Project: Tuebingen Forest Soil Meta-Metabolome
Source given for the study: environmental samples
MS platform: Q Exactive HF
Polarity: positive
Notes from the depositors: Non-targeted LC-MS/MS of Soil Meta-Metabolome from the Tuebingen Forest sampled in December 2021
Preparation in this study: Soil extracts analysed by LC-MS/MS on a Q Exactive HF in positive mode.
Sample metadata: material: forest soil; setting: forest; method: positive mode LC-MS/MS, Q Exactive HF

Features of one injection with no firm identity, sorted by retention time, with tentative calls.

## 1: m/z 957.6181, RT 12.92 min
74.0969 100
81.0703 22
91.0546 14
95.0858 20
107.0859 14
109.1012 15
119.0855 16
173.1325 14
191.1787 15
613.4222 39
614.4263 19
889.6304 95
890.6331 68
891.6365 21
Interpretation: Small ions: 173.1325 C13H17+, 119.0855 C9H11+, 109.1012 C8H13+, 107.0859 C8H11+, 95.0858 C7H11+, 91.0546 C7H7+, 81.0703 C6H9+, 74.0969 C4H12N+.

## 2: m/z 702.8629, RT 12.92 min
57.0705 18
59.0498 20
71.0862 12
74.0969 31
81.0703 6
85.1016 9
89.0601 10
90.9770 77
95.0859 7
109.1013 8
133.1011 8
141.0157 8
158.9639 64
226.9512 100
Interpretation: Small ions: 109.1013 C8H13+, 95.0859 C7H11+, 89.0601 C4H9O2+, 85.1016 C6H13+, 81.0703 C6H9+, 74.0969 C4H12N+.

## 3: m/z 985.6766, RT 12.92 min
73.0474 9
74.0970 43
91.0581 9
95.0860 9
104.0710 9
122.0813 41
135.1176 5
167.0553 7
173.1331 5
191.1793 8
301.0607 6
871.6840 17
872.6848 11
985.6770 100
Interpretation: Small ions: 173.1331 C13H17+, 122.0813 C4H12NO3+, 104.0710 C4H10NO2+, 95.0860 C7H11+, 74.0970 C4H12N+.

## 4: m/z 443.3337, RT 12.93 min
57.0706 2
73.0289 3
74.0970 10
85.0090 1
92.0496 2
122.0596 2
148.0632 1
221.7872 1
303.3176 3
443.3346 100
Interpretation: Composition C23H48NaO6+; not identified further. Another ion of the same compound would help confirm this.

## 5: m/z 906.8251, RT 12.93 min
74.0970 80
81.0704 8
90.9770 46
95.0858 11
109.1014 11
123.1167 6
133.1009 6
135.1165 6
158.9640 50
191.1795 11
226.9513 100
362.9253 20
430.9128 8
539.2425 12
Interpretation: Small ions: 123.1167 C9H15+, 109.1014 C8H13+, 95.0858 C7H11+, 81.0704 C6H9+, 74.0970 C4H12N+.

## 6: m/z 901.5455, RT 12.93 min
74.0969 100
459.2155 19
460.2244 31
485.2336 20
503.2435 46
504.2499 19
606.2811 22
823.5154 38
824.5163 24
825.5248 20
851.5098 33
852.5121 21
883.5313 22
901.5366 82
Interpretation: Small ions: 74.0969 C4H12N+.

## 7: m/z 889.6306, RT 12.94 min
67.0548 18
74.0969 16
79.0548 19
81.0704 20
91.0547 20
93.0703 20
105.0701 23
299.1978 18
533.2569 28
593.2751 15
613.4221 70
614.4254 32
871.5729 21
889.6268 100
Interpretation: Small ions: 105.0701 C8H9+, 93.0703 C7H9+, 91.0547 C7H7+, 81.0704 C6H9+, 79.0548 C6H7+, 74.0969 C4H12N+. Possible markers: 91.0547 (benzyl or tropylium).

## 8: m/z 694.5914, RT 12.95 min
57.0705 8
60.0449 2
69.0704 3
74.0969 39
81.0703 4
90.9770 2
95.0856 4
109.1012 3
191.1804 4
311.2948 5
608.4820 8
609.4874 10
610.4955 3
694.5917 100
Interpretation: Small ions: 109.1012 C8H13+, 95.0856 C7H11+, 81.0703 C6H9+, 74.0969 C4H12N+, 69.0704 C5H9+, 60.0449 C2H6NO+. Ranked ion formulas (unconfirmed): C41H80N3O3S+ (score 0.31, explains 67%).

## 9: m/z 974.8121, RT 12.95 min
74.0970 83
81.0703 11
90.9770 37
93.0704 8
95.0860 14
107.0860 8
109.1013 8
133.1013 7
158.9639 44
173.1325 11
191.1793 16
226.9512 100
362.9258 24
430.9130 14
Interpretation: Likely salt cluster ion: C14H10O24F6Na13+. This scan alone may not settle the call. (p = 0.86)

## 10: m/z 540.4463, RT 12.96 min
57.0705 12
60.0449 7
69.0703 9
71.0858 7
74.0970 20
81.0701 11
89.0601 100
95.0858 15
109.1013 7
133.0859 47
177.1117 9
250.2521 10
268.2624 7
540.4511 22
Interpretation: Ion C28H62NO8+, likely [M+NH4]+ of C28H58O8; structure open. Class: Organooxygen compounds. (p = 0.87).
Peak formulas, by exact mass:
- 57.0705 = C4H9+
- 69.0703 = C5H9+
- 71.0858 = C5H11+
- 81.0701 = C6H9+
- 95.0858 = C7H11+
- 109.1013 = C8H13+
- 540.4511 = C28H62NO8+ (precursor)
Structure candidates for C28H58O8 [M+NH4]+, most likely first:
- CCCCCCCCCCCCCCOCCOCCOCCOCCOCCOCCOCCO: 0.38
- CCCCCCCCCCCCC(C)OCCOCCOCCOCCOCCOCCOCCO (in silico): 0.08
- not listed: 0.54

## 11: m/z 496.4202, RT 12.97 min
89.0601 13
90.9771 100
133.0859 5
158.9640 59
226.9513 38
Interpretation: Tentative composition C26H58NO7+. Much of the strong signal is not assigned to this ion.

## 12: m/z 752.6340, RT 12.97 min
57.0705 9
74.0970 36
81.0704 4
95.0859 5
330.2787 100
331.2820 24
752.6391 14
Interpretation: Small ions: 95.0859 C7H11+, 74.0970 C4H12N+.

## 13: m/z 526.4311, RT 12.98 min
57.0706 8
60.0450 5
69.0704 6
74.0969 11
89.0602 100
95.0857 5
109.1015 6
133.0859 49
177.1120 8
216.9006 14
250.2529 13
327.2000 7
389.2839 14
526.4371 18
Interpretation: Tentative composition C27H60NO8+. (p = 0.62).
Peak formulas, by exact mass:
- 57.0706 = C4H9+
- 69.0704 = C5H9+
- 95.0857 = C7H11+
- 109.1015 = C8H13+
- 250.2529 = C17H32N+
- 526.4371 = C27H60NO8+ (precursor)
Structure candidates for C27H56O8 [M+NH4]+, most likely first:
- CCCCCCCCCCCCCOCCOCCOCCOCCOCCOCCOCCO: 0.23
- CC(C)CCCCCCCCCCOCCOCCOCCOCCOCCOCCOCCO: 0.03
- CCCCCCCCCCCC(C)OCCOCCOCCOCCOCCOCCOCCO (in silico): 0.03
- not listed: 0.71

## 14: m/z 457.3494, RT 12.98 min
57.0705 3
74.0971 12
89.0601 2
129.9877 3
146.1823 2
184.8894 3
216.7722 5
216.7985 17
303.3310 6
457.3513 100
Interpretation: Small ions: 89.0601 C4H9O2+, 57.0705 C4H9+.

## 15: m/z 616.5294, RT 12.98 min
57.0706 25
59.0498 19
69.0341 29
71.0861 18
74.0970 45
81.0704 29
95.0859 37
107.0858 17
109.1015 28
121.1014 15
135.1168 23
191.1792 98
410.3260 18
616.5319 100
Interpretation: Small ions: 135.1168 C10H15+, 109.1015 C8H13+, 107.0858 C8H11+, 95.0859 C7H11+, 81.0704 C6H9+, 74.0970 C4H12N+, 71.0861 C5H11+, 69.0341 C4H5O+.

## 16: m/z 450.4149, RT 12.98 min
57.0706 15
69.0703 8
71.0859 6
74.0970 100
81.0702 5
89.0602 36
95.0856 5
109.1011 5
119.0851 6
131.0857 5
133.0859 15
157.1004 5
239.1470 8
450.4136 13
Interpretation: Small ions: 95.0856 C7H11+, 89.0602 C4H9O2+, 74.0970 C4H12N+, 71.0859 C5H11+, 69.0703 C5H9+. Possible markers: 89.0602 (polyethylene glycol unit).

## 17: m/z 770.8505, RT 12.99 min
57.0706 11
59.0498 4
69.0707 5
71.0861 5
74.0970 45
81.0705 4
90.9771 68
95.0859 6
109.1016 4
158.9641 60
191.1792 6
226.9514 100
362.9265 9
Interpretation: Small ions: 95.0859 C7H11+, 74.0970 C4H12N+.

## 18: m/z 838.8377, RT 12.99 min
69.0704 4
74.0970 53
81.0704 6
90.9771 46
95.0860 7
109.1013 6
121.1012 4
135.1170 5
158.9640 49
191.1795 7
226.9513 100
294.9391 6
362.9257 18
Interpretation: Small ions: 109.1013 C8H13+, 95.0860 C7H11+, 81.0704 C6H9+, 74.0970 C4H12N+.

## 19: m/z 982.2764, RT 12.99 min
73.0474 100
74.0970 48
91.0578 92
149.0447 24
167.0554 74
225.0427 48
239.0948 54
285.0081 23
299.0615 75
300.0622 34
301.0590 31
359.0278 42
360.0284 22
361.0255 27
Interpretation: Reads as siloxane background ion. (p = 0.95)

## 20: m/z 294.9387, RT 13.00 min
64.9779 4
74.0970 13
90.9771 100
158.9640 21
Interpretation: Reads as inorganic or metal-containing ion. (p = 0.80)

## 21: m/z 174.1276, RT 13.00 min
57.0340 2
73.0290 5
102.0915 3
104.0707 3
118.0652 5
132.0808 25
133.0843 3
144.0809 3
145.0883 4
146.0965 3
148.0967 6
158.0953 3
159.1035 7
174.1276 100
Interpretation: Ion C12H16N+, likely [M+H]+ of C12H15N; structure open. This scan alone may not settle the call. (p = 0.88).
Peak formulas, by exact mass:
- 118.0652 = C8H8N+ (loss of C4H8)
- 132.0808 = C9H10N+ (loss of C3H6)
- 144.0809 = C10H10N+ (loss of C2H6)
- 145.0883 = C10H11N+•
- 146.0965 = C10H12N+ (loss of C2H4)
- 174.1276 = C12H16N+ (precursor)
Structure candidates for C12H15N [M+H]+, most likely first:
- 2,2,4-Trimethyl-1,2-dihydroquinoline, CC1=CC(C)(C)Nc2ccccc21: 0.39
- not listed: 0.61

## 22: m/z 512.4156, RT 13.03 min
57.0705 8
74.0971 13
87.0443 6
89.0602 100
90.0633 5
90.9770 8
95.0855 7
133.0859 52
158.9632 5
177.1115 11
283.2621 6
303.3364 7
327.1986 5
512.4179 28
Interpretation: [M+NH4]+ of C26H54O8; a weak lead is Dodecylheptaglycol, CCCCCCCCCCCCOCCOCCOCCOCCOCCOCCOCCO or something close to it. Class: Organooxygen compounds. (p = 0.58).
Peak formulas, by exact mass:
- 57.0705 = C4H9+
- 87.0443 = C4H7O2+
- 89.0602 = C4H9O2+
- 95.0855 = C7H11+
- 512.4179 = C26H58NO8+ (precursor)
Structure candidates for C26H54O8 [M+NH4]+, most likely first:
- Dodecylheptaglycol, CCCCCCCCCCCCOCCOCCOCCOCCOCCOCCOCCO: 0.58
- not listed: 0.42

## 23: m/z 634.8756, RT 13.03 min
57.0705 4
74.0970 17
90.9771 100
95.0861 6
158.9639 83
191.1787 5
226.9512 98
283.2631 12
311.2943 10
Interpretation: Reads as inorganic or metal-containing ion. This scan alone may not settle the call. (p = 0.78)

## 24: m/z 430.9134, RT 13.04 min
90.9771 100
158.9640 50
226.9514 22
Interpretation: Likely salt cluster ion: C6H6O12Na7+. (p = 0.84)

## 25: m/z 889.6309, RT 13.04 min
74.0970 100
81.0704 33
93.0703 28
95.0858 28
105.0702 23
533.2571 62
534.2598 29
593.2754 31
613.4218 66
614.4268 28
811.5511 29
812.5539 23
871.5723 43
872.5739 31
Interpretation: Tentative composition C57H86NaO6+. Another ion of the same compound would help confirm this.

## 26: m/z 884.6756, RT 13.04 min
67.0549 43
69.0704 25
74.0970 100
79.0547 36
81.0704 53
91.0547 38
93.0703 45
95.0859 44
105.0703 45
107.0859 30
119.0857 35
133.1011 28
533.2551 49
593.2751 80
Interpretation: Tentative composition C57H90NO6+. (p = 0.74).
Peak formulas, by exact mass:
- 67.0549 = C5H7+
- 69.0704 = C5H9+
- 79.0547 = C6H7+
- 81.0704 = C6H9+
- 91.0547 = C7H7+
- 93.0703 = C7H9+
- 95.0859 = C7H11+
- 105.0703 = C8H9+
- 107.0859 = C8H11+
- 119.0857 = C9H11+

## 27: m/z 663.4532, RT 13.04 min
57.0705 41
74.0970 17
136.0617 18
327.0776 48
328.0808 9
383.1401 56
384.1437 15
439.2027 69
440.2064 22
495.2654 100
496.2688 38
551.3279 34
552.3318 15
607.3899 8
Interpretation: Likely Tris(2,4-di-tert-butylphenyl)phosphate, CC(C)(C)c1ccc(OP(=O)(Oc2ccc(C(C)(C)C)cc2C(C)(C)C)Oc2ccc(C(C)(C)C)cc2C(C)(C)C)c(C(C)(C)C)c1 or a close isomer (C42H63O4P, [M+H]+).

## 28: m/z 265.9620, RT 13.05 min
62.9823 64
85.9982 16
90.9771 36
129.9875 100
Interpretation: Reads as inorganic or metal-containing ion. (p = 0.80)

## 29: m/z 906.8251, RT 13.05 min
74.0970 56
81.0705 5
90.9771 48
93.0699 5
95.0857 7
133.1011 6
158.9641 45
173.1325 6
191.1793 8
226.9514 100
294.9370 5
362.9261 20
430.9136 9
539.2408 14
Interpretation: Small ions: 173.1325 C13H17+, 95.0857 C7H11+, 81.0705 C6H9+, 74.0970 C4H12N+.
